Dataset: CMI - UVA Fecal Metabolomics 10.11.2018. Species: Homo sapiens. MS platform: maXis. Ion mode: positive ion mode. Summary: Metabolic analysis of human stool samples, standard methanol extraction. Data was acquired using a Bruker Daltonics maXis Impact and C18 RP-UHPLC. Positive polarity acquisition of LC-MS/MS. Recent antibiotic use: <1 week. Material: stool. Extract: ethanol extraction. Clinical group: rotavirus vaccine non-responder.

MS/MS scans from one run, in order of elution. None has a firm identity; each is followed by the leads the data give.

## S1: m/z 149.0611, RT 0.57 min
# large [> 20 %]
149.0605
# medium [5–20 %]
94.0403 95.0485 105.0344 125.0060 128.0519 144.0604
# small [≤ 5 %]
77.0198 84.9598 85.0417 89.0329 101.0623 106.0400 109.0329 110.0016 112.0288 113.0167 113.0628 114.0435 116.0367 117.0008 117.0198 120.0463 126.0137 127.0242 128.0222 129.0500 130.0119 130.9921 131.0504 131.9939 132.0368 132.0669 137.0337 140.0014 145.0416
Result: Tentative composition C9H9O2+. May be an in-source fragment.

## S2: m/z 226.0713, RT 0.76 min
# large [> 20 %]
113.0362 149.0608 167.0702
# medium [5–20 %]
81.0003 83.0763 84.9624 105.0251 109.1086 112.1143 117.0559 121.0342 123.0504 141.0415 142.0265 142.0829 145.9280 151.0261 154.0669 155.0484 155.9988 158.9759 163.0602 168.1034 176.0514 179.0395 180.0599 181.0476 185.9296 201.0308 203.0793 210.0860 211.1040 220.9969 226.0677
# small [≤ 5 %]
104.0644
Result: Tentative composition C8H13NNaO5+. This ion alone may not settle the call. Much of the strong signal is not assigned to this ion.

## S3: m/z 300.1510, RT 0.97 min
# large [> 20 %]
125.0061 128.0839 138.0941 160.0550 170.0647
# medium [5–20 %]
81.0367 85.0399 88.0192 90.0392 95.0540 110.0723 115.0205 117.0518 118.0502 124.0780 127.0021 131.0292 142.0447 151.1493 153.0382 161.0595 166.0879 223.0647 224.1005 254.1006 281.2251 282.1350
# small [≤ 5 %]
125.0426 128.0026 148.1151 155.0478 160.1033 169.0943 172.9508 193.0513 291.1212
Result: By mass alone: 85.0399 C3H5N2O+.

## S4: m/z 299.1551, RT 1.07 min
# large [> 20 %]
125.0063 [C6H5OS+] 128.0820 [C5H10N3O+] 160.0555 [C5H10N3OS+] 224.0999 [C11H16N2OS+•]
# medium [5–20 %]
81.0336 [C5H5O+] 85.0400 [C3H5N2O+] 90.0377 [C3H8NS+] 110.0730 110.0956 111.0990 117.0496 [C4H9N2S+] 124.0781 125.0787 126.0088 136.0757 [C8H10NO+] 138.0911 [C6H10N4+•] 142.0444 [C5H8N3S+] 153.0388 [C8H9OS+] 161.0573 167.0650 [C8H11N2S+] 170.0618 191.1158 193.0532 225.1069 [C11H17N2OS+ (C2H6N2O lost)] 236.0872 [C11H14N3OS+ (C2H9NO lost)] 254.1005 283.1585 299.1554 [C13H23N4O2S+ precursor]
# small [≤ 5 %]
85.0752 129.0885 131.0293 [C4H7N2OS+] 148.0738 160.2019 178.1126 181.0552 211.0893
Result: Likely formula C13H22N4O2S ([M+H]+, ion C13H23N4O2S+). Class: Organonitrogen compounds.

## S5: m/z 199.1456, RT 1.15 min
# large [> 20 %]
100.0764 [C5H10NO+ (C5H9NO lost)]
# medium [5–20 %]
94.0410 [C6H6O+•] 101.0797 150.0829
# small [≤ 5 %]
77.0229 84.9614 85.0744 88.9317 92.0513 111.0798 115.0315 124.0404 124.0850 125.0107 128.0570 128.0787 130.9587 136.0702 144.0633 146.9851 156.1460 156.9750 158.9936 159.9785 175.9848 176.9839 181.9350 184.1377 199.1477 [C10H19N2O2+ precursor]
Result: Tentative composition C10H19N2O2+.

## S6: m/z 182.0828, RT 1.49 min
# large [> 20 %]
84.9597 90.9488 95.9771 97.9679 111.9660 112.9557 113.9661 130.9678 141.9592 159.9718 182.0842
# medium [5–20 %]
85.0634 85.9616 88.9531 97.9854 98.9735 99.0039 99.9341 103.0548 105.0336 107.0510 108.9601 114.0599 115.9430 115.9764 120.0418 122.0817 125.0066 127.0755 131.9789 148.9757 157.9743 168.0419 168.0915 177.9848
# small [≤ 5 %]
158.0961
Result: Losses from the precursor: C2H5NO2 to 107.0510. By mass alone: 107.0510 C7H7O+, 103.0548 C8H7+.

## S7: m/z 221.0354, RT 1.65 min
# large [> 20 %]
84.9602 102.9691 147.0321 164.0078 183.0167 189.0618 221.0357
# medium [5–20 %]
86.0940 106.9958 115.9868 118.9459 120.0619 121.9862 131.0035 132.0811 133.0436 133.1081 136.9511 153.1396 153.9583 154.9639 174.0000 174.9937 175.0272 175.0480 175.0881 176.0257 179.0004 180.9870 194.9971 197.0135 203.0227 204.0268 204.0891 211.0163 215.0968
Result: Losses from the precursor: C2H6O to 174.9937.

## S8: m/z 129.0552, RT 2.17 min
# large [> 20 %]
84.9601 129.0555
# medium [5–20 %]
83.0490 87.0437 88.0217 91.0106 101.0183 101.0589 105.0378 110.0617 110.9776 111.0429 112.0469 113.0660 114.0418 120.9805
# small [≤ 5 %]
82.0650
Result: Likely formula C6H8O3 ([M+H]+, ion C6H9O3+).

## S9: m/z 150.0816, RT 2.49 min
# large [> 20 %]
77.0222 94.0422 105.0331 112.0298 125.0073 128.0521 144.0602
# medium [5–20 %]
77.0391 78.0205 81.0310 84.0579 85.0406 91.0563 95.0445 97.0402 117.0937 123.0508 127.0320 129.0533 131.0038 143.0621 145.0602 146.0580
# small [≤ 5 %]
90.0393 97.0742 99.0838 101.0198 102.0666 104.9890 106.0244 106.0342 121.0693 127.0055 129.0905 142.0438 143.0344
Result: By mass alone: 85.0406 C3H5N2O+.

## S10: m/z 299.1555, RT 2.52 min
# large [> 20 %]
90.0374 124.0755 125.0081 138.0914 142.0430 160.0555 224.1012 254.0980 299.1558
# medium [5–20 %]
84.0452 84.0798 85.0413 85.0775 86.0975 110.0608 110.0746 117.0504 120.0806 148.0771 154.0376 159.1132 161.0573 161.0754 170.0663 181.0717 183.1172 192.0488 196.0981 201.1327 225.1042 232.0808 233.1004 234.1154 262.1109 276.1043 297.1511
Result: Losses from the precursor: C2H7N to 254.0980. By mass alone: 86.0975 C5H12N+, 85.0775 C4H9N2+, 85.0413 C3H5N2O+, 84.0452 C4H6NO+.

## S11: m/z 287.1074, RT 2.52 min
# large [> 20 %]
88.0217 [C3H6NS+] 116.0190 116.0338 125.0079 125.0246 [C6H5O3+] 127.0242 185.0287 [C8H9O3S+] 198.0611 242.0508 [C10H12NO4S+ (C2H7N lost)]
# medium [5–20 %]
81.0333 [C5H5O+] 84.0813 [C5H10N+] 85.0779 86.0964 [C5H12N+] 94.0406 97.0286 [C5H5O2+] 101.0729 109.0758 [C6H9N2+] 112.0752 115.0588 [C6H11S+] 121.0765 [C7H9N2+] 123.0556 [C6H7N2O+] 124.9900 143.0815 [C6H11N2O2+] 160.0100 178.0416 185.1726 188.1138 202.0587 209.1232 212.1114 [C11H18NOS+ (CHNO3 lost)] 227.1379 239.0253 241.1033 [C11H17N2O2S+ (CH2O2 lost)] 256.0803 264.1560 270.1569
Result: Likely formula C12H18N2O4S ([M+H]+, ion C12H19N2O4S+).

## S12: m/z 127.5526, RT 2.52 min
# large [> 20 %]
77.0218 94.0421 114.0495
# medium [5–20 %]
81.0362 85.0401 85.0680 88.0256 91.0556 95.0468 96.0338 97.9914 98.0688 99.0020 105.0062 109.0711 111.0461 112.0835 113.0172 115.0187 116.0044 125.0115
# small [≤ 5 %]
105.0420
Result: Unknown.

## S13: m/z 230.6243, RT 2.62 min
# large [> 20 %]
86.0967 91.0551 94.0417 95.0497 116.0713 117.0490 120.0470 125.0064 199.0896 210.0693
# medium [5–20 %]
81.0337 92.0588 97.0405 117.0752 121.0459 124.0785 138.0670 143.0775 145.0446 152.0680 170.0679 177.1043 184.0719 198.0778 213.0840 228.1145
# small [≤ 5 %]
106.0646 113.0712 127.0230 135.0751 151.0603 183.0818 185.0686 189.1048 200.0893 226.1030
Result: No annotation.

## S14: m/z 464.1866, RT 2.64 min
# large [> 20 %]
110.0981 [C7H12N+] 125.0056 [C6H5OS+] 138.0924 [C8H12NO+] 145.0455 284.1432 402.1879 [C21H28N3O3S+ (CH2O3 lost)] 403.1920 464.1896 [C22H30N3O6S+ precursor]
# medium [5–20 %]
81.0351 [C5H5O+] 84.0807 [C5H10N+] 86.0954 94.0647 [C6H8N+] 95.0503 [C6H7O+] 113.0722 [C5H9N2O+] 117.0484 [C4H9N2S+] 124.0766 [C7H10NO+] 127.0865 [C6H11N2O+] 139.0956 157.1351 [C8H17N2O+] 170.0657 [C8H12NOS+] 173.0602 [C11H9O2+] 181.0877 [C10H13O3+] 190.0628 [C9H8N3O2+] 211.0906 [C10H15N2OS+] 215.1407 [C10H19N2O3+] 232.0462 239.0847 [C14H11N2O2+] 241.0836 [C10H13N2O5+] 245.0774 263.0890 266.0830 325.0851 357.1247 419.1282 [C20H23N2O6S+ (C2H7N lost)] 446.1778 [C22H28N3O5S+ (H2O lost)] 462.2352
Result: Tentative composition C22H30N3O6S+.

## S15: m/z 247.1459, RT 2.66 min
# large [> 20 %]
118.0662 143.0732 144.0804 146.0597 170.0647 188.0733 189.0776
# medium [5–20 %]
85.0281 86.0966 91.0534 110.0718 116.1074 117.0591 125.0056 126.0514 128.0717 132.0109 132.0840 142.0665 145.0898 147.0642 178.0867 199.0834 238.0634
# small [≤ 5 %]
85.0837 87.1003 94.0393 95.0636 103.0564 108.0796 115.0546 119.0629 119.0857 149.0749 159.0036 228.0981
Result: Ion formula C14H19N2O2+; adduct and structure open. A better scan would help confirm this.

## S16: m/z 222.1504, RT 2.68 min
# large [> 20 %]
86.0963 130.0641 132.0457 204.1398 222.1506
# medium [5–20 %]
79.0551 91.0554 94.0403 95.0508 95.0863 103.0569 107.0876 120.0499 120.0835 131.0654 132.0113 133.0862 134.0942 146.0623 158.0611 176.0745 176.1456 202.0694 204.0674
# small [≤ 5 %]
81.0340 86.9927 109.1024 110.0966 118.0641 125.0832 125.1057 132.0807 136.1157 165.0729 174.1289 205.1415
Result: Ion formula C13H20NO2+; adduct and structure open.
